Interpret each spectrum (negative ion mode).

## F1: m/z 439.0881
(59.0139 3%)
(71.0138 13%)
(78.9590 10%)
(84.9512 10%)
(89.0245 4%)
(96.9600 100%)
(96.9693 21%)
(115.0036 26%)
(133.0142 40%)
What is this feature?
Small ions: 115.0036 C4H3O4-, 71.0138 C3H3O2-. No confident formula. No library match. CE 27.5.

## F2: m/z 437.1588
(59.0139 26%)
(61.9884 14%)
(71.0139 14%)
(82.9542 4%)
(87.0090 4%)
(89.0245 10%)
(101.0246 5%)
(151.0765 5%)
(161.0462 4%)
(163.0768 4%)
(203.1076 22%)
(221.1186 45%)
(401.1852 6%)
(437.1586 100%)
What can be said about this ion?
Best ion formula, uncertain: C19H30ClO9-. Confidence 0.77. CE 27.5.
Peak assignments: 59.0139: C2H3O2- | 71.0139: C3H3O2- | 82.9542: ClO3- | 87.0090: C3H3O3- | 89.0245: C3H5O3- | 101.0246: C4H5O3- | 151.0765: C9H11O2- | 161.0462: C6H9O5- | 163.0768: C10H11O2- | 203.1076: C13H15O2- | 221.1186: C13H17O3- | 437.1586: C19H30ClO9- (precursor)

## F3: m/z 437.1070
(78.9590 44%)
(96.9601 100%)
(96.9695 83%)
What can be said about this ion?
Tentative formulas, best first: C14H30O9PS2- (96% of fragment height). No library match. CE 27.5.

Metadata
Source given for the study: Manihot esculenta
MS platform: Q Exactive
Title: Reference metabolome of Manihot esculenta, several tissues, redundant spectra removed
